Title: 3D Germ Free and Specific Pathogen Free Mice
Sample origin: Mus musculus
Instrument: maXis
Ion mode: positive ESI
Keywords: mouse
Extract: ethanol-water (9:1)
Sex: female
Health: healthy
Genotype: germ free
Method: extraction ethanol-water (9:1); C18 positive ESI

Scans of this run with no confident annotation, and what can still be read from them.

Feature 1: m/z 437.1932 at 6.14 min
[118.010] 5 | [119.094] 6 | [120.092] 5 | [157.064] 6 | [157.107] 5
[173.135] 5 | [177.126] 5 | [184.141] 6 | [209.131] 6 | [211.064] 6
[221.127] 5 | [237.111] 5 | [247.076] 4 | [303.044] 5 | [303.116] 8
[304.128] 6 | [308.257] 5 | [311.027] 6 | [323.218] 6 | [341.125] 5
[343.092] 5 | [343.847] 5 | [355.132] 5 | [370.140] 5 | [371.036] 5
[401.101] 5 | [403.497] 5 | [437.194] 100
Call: Ion formula probably C24H30NaO6+. A better scan would help confirm this.

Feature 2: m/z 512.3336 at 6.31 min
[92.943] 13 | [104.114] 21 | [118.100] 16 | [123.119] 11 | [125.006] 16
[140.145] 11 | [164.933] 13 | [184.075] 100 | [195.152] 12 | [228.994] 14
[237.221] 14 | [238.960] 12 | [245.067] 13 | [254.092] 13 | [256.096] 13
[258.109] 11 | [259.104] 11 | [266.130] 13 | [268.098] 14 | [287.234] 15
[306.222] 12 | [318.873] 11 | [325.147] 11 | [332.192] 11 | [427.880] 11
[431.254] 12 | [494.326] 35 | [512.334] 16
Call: Ion formula probably C24H51NO8P+.

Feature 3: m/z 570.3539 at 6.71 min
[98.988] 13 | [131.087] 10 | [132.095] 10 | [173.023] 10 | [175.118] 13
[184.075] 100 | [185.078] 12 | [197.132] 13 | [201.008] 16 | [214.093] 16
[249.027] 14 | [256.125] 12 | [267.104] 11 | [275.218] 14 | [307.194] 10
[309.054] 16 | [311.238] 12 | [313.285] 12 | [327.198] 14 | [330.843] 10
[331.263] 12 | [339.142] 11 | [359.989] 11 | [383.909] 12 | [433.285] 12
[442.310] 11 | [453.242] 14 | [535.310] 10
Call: The ion is C30H53NO7P+. A better scan would help confirm this.
